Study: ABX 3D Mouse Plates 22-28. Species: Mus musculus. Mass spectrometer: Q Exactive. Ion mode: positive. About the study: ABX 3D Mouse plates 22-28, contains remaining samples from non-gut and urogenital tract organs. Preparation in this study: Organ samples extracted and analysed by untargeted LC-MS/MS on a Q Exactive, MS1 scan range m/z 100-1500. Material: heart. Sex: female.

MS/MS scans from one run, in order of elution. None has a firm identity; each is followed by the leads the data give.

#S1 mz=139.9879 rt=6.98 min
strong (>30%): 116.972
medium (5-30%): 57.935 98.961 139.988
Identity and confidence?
Likely inorganic or metal-containing ion. A better scan would help confirm this. Confidence 0.78.

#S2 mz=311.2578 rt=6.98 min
strong (>30%): 81.070 [C6H9+] 95.086 [C7H11+] 293.211
medium (5-30%): 55.055 [C4H7+] 57.070 [C4H9+] 67.054 [C5H7+] 69.070 [C5H9+] 71.086 [C5H11+] 83.086 [C6H11+] 93.070 [C7H9+] 97.101 [C7H13+] 109.102 [C8H13+] 121.101 [C9H13+] 123.117 [C9H15+] 125.096 [C8H13O+] 135.117 [C10H15+] 261.221 [C18H29O+ (CH6O2 lost)] 279.232 [C18H31O2+ (CH4O lost)]
Identity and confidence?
Ion formula C19H35O3+; adduct and structure open. Confidence 1.00.

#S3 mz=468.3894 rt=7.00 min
strong (>30%): 89.060 133.086 283.175 [C12H27O7+]
medium (5-30%): 177.112
Annotation?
C24H54NO7+; most likely C24H50O7 as [M+NH4]+. No structure assigned. Likely class: Organooxygen compounds. Confidence 0.84.
Possible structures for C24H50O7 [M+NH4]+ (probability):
0.38 Hexaethylene glycol monododecyl ether, CCCCCCCCCCCCOCCOCCOCCOCCOCCOCCO
0.05 CCCCCCCCCCC(C)OCCOCCOCCOCCOCCOCCO (in silico)
0.57 something else

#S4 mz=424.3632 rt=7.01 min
strong (>30%): 89.060 133.086 239.149 [C10H23O6+]
medium (5-30%): 177.112
Which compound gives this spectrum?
[M+NH4]+ of C22H46O6; probably Laureth-5, CCCCCCCCCCCCOCCOCCOCCOCCOCCO or a near isomer. Likely class: Organooxygen compounds. Confidence 0.78.
Possible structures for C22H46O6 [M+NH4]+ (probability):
0.49 Laureth-5, CCCCCCCCCCCCOCCOCCOCCOCCOCCO
0.17 CCCCCCCCCCC(C)OCCOCCOCCOCCOCCO
0.09 CCCCCCCCCC(CC)OCCOCCOCCOCCOCCO
0.04 CCCCCCCC(CCCC)OCCOCCOCCOCCOCCO
0.21 something else

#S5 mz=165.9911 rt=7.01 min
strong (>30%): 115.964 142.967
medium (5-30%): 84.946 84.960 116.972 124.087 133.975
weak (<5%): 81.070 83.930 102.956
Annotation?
Likely inorganic or metal-containing ion. Confidence 0.80.

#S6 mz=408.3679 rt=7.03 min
strong (>30%): 89.060 133.086 195.123 [C8H19O5+]
medium (5-30%): 91.913 134.089 177.111 194.008 232.135 239.150 244.295
What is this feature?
Tentatively 2-[2-[2-(2-tetradecoxyethoxy)ethoxy]ethoxy]ethanol, CCCCCCCCCCCCCCOCCOCCOCCOCCO or a related isomer (C22H46O5, [M+NH4]+). Likely class: Organooxygen compounds. Confidence 0.62.
Possible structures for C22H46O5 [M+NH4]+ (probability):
0.62 2-[2-[2-(2-tetradecoxyethoxy)ethoxy]ethoxy]ethanol, CCCCCCCCCCCCCCOCCOCCOCCOCCO
0.38 something else

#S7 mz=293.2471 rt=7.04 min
strong (>30%): 67.055 [C5H7+] 81.070 [C6H9+] 95.086 [C7H11+] 109.101 [C8H13+]
medium (5-30%): 69.070 [C5H9+] 83.086 [C6H11+] 93.070 [C7H9+] 107.085 [C8H11+] 121.101 [C9H13+] 123.117 [C9H15+] 131.086 [C10H11+] 135.117 [C10H15+] 137.133 [C10H17+] 149.133 [C11H17+] 173.133 243.211 [C18H27+ (CH6O2 lost)] 261.221 [C18H29O+ (CH4O lost)] 293.247 [C19H33O2+ precursor]
What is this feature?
A weak lead: FA 18:3 methyl ester, C19H32O2, [M+H]+. Confidence 0.59.

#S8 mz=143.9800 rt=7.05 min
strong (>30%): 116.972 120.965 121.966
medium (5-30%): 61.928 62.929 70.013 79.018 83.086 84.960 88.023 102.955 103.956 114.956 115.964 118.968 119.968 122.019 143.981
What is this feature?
Likely inorganic or metal-containing ion. Confidence 0.80.

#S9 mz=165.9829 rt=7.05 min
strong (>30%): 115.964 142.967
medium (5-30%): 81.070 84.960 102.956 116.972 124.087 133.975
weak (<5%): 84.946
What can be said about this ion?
Likely inorganic or metal-containing ion. Confidence 0.80.

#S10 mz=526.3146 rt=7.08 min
strong (>30%): 88.039 [C3H6NO2+] 341.305 [C21H41O3+]
medium (5-30%): 57.070 [C4H9+] 85.101 [C6H13+] 98.984 [H4O4P+] 104.107 [C5H14NO+] 105.110 106.050 [C3H8NO3+] 155.011 [C3H8O5P+] 184.073 [C5H15NO4P+] 185.076 194.800 216.921 421.272 [C21H42O6P+]
weak (<5%): 60.045 [C2H6NO+]
What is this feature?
A weak lead: LPS 18:0, C24H48NO9P, [M+H]+. Confidence 0.90.

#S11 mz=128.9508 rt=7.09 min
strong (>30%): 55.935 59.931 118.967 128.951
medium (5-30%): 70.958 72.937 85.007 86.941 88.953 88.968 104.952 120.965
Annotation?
Likely inorganic or metal-containing ion. Confidence 0.80.

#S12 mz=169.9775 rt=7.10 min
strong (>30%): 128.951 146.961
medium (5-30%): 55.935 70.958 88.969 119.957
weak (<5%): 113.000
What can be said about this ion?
Likely inorganic or metal-containing ion. Confidence 0.80.

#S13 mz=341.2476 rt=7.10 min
strong (>30%): 86.060 341.249 [C23H33O2+ precursor]
medium (5-30%): 67.055 [C5H7+] 71.086 [C5H11+] 81.070 [C6H9+] 91.054 [C7H7+] 95.086 [C7H11+] 103.087 117.070 [C9H9+] 119.086 [C9H11+] 129.070 [C10H9+] 131.086 [C10H11+] 143.086 [C11H11+] 157.102 [C12H13+] 171.117 [C13H15+] 267.211 [C20H27+ (C3H6O2 lost)] 291.211 [C22H27+ (CH6O2 lost)] 309.221 [C22H29O+ (CH4O lost)]
Identity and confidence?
Ion formula C23H33O2+; adduct and structure open. Confidence 1.00.

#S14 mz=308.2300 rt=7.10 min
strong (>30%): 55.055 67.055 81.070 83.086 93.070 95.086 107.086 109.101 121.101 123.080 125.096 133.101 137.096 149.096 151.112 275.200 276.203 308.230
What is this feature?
Tentative composition C19H31O3+. What was isolated is the M+1 isotope of that ion. Confidence 0.67.

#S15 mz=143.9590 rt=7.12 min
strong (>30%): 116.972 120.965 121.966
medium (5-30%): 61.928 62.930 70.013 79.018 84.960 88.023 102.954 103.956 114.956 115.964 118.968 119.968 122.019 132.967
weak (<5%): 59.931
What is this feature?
Likely inorganic or metal-containing ion. Confidence 0.80.

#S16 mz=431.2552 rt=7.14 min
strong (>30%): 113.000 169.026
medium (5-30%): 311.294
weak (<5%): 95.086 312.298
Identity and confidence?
Ranked ion formulas (unconfirmed): C22H40O6P+ 0.51; C24H40KO4+ 0.12. The first would be C22H39O6P as [M+H]+. If C22H40O6P+: main product ions: 311.294 C20H39O2+, 169.026 C4H10O5P+, 113.000 CH6O4P+, 95.086 C7H11+.

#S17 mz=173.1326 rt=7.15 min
strong (>30%): 118.968 131.086 [C10H11+ (C3H6 lost)] 149.940 173.133 [C13H17+ precursor]
medium (5-30%): 90.903 100.112 117.070 [C9H9+ (C4H8 lost)] 122.020 130.047 131.930 145.101 [C11H13+ (C2H4 lost)] 148.977 149.960 149.979 150.014
weak (<5%): 127.069
Best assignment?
Ion formula C13H17+; adduct and structure open. A better scan would help confirm this. Confidence 0.96.

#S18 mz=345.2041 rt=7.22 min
strong (>30%): 345.204 [C19H30NaO4+ precursor]
weak (<5%): 81.070 [C6H9+] 89.981 93.070 [C7H9+] 109.102 [C8H13+] 194.230 248.175 295.208
Best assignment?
C19H30NaO4+; most likely C19H30O4 as [M+Na]+. No structure assigned. This ion alone may not settle the call. Confidence 0.71.

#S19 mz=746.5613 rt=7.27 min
strong (>30%): 89.060 [C4H9O2+] 133.086 [C6H13O3+]
medium (5-30%): 87.044 [C4H7O2+] 177.112 [C8H17O4+]
weak (<5%): 184.074
Which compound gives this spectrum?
Tentative composition C37H80NO13+. Likely class: Organooxygen compounds. Confidence 0.66.
Possible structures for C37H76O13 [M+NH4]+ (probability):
0.16 CCCCCCCCCCCCCOCCOCCOCCOCCOCCOCCOCCOCCOCCOCCOCCOCCO
0.06 CCCCCCCCCCCC(C)OCCOCCOCCOCCOCCOCCOCCOCCOCCOCCOCCOCCO (in silico)
0.78 something else

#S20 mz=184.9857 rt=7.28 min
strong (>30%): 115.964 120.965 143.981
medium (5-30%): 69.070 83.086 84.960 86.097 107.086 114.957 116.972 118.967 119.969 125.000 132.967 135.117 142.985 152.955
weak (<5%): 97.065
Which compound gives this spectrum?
Likely inorganic or metal-containing ion. Confidence 0.80.

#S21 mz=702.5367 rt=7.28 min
strong (>30%): 89.060 [C4H9O2+] 133.086 [C6H13O3+]
medium (5-30%): 87.044 [C4H7O2+] 177.112 [C8H17O4+]
Annotation?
Tentative composition C35H76NO12+. Confidence 0.58.
Possible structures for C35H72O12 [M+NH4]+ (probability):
0.41 CCCCCCCCCCCCCOCCOCCOCCOCCOCCOCCOCCOCCOCCOCCOCCO
0.59 something else

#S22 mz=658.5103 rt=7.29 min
strong (>30%): 89.060 [C4H9O2+] 133.086 [C6H13O3+]
medium (5-30%): 87.044 [C4H7O2+] 177.112 [C8H17O4+]
weak (<5%): 459.280 [C20H43O11+]
Identity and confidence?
C33H72NO11+; most likely C33H68O11 as [M+NH4]+. No structure assigned. Likely class: Organooxygen compounds. Confidence 0.78.
Possible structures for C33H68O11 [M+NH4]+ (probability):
0.23 C13-Alcohol-10-ethoxylate, CCCCCCCCCCCCCOCCOCCOCCOCCOCCOCCOCCOCCOCCOCCO
0.20 CCCCCCCCCCCC(C)OCCOCCOCCOCCOCCOCCOCCOCCOCCOCCO
0.05 CC(C)CCCCCCCCCCOCCOCCOCCOCCOCCOCCOCCOCCOCCOCCO
0.52 something else

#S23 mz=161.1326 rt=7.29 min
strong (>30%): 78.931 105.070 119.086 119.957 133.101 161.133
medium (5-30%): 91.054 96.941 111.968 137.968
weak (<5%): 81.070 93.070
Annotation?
Ion formula C12H17+; adduct and structure open.

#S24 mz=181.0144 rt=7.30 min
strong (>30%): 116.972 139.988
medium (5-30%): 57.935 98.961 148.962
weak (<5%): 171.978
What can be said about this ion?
Likely inorganic or metal-containing ion. Confidence 0.80.

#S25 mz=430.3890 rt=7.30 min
strong (>30%): 311.294 [C20H39O2+]
medium (5-30%): 113.000 169.027 312.298 430.389 [C25H52NO4+ precursor]
Identity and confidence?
Ion formula C25H52NO4+; adduct and structure open. A better scan would help confirm this. Confidence 0.96.
